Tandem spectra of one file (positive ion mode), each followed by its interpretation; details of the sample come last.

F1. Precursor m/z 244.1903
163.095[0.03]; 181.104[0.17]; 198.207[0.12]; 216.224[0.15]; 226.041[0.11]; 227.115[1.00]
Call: Tentative composition C13H26NO3+. Much of the strong signal is not assigned to this ion. RT = 28.1 min

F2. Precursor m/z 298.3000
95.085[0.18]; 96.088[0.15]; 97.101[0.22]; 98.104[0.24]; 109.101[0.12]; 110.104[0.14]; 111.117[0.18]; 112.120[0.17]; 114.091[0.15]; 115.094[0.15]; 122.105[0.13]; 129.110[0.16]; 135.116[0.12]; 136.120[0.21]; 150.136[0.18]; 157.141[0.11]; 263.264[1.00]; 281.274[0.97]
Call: Losses from the precursor: NH3 to 281.274, H2O + NH3 to 263.264. Small ions: 97.101 C7H13+, 95.085 C7H11+. RT = 27.4 min

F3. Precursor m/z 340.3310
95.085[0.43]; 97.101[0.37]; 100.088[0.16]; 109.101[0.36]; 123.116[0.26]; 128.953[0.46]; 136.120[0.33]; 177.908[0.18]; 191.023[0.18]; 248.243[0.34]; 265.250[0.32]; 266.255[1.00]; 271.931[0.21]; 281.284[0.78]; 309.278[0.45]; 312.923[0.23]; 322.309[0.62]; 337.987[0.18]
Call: Small ions: 123.116 C9H15+, 109.101 C8H13+, 97.101 C7H13+, 95.085 C7H11+. RT = 25.8 min

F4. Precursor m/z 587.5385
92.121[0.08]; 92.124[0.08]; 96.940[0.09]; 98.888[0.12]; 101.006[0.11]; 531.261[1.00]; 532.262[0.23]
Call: Tentative composition C39H71O3+. Another ion of the same compound would help confirm this. RT = 25.7 min

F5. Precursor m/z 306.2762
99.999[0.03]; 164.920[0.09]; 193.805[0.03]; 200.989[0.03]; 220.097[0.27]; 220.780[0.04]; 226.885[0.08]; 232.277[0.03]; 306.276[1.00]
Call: Tentative composition C18H37NNaO+. Another ion of the same compound would help confirm this. RT = 28.0 min

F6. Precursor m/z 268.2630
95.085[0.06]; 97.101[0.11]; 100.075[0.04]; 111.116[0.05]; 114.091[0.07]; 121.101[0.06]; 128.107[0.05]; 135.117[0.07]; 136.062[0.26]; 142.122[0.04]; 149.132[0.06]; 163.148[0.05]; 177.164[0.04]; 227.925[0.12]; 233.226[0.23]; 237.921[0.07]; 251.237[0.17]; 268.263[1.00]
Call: Tentative composition C17H34NO+. RT = 28.3 min.
Peaks:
m/z 95.085 C7H11+
m/z 97.101 C7H13+
m/z 100.075 C5H10NO+
m/z 111.116 C8H15+
m/z 114.091 C6H12NO+
m/z 121.101 C9H13+
m/z 128.107 C7H14NO+
m/z 135.117 C10H15+
m/z 142.122 C8H16NO+
m/z 233.226 C17H29+ (loss of H2O + NH3)
m/z 251.237 C17H31O+ (loss of NH3)
m/z 268.263 precursor

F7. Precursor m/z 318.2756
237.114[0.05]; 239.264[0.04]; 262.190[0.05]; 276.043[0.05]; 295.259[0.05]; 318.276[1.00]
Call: Ion formula C19H37NNaO+; adduct and structure open. Another ion of the same compound would help confirm this. RT = 26.7 min

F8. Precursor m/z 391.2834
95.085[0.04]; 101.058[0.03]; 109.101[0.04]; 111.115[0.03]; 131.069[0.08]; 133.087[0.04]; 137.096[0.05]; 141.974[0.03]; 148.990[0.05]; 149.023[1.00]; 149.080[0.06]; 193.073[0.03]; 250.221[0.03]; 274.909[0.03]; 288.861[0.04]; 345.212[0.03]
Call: C24H39O4+; most likely C24H38O4 as [M+H]+. No structure assigned. Class: Benzene and substituted derivatives. RT = 26.3 min.
Peaks:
m/z 95.085 C7H11+
m/z 109.101 C8H13+
m/z 131.069 C6H11O3+
m/z 137.096 C9H13O+
m/z 149.023 C8H5O3+
m/z 149.080 C6H13O4+
Ranked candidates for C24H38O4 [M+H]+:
Diisooctyl phthalate, CC(C)CCCCCOC(=O)c1ccccc1C(=O)OCCCCCC(C)C (0.05)
Dioctyl Phthalate, CCCCCCCCOC(=O)c1ccccc1C(=O)OCCCCCCCC (0.05)
Di-n-2-propylpentylphthalate, CCCC(CCC)COC(=O)c1ccccc1C(=O)OCC(CCC)CCC (0.04)
something else (0.86)

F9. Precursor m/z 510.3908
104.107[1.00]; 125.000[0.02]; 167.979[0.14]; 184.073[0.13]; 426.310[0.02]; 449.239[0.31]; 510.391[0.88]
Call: Tentatively the lipid LPC O-18:0 (C26H56NO6P, [M+H]+). RT = 27.2 min.
Peaks:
m/z 104.107 C5H14NO+
m/z 184.073 C5H15NO4P+
m/z 510.391 precursor

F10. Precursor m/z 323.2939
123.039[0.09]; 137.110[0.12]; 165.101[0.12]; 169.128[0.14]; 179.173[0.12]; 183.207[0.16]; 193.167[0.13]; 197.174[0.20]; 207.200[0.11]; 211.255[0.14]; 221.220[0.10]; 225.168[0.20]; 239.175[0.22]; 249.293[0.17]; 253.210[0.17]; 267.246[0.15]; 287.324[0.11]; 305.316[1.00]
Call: Ion formula C21H39O2+; adduct and structure open. This scan alone may not settle the call. Much of the strong signal is not assigned to this ion. RT = 27.8 min

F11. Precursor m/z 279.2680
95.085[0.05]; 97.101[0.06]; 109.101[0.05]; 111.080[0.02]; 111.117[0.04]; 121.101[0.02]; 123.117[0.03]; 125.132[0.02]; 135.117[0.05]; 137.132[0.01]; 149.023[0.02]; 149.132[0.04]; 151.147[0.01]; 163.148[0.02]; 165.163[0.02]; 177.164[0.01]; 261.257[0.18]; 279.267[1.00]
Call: Tentatively the lipid FA 19:1 (C19H36O2, [M+H-H2O]+). RT = 28.3 min.
Peaks:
m/z 95.085 C7H11+
m/z 97.101 C7H13+
m/z 109.101 C8H13+
m/z 111.080 C7H11O+
m/z 111.117 C8H15+
m/z 121.101 C9H13+
m/z 123.117 C9H15+
m/z 125.132 C9H17+
m/z 135.117 C10H15+
m/z 137.132 C10H17+
m/z 149.132 C11H17+
m/z 151.147 C11H19+
m/z 163.148 C12H19+
m/z 165.163 C12H21+
m/z 177.164 C13H21+
m/z 261.257 C19H33+ (loss of H2O)
m/z 279.267 precursor

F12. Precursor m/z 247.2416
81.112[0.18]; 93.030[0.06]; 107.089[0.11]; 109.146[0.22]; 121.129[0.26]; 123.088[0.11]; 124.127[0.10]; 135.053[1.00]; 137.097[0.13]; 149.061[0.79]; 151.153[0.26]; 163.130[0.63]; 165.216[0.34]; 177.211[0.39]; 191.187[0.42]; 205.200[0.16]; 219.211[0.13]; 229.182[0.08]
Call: Ion formula C18H31+; adduct and structure open. This scan alone may not settle the call. Much of the strong signal is not assigned to this ion. RT = 26.4 min

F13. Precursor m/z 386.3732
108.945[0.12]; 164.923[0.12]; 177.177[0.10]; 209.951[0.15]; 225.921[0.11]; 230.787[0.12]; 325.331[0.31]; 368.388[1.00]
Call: Ion formula C22H48N3O2+; adduct and structure open. This scan alone may not settle the call. RT = 28.2 min

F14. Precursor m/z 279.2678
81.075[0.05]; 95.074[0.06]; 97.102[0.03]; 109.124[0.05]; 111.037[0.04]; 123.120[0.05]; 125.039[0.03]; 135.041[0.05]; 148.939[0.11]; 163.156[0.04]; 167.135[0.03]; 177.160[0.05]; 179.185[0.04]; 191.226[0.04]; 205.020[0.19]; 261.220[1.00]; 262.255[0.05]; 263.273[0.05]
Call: Ion formula C19H35O+; adduct and structure open. This scan alone may not settle the call. Much of the strong signal is not assigned to this ion. RT = 27.1 min

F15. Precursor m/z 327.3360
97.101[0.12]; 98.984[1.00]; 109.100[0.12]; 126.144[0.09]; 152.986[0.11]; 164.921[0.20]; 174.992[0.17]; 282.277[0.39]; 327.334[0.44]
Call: Ion formula C20H43N2O+; adduct and structure open. This scan alone may not settle the call. RT = 25.6 min

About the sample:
Organism or sample type: Homo sapiens
Instrument: LTQ Orbitrap Velos
Run details: material: Calu-3 2B4 cells; method: lipidomics, positive mode; time: 3 hours; treatment: MERS-CoV delta35 mutant infection
Study: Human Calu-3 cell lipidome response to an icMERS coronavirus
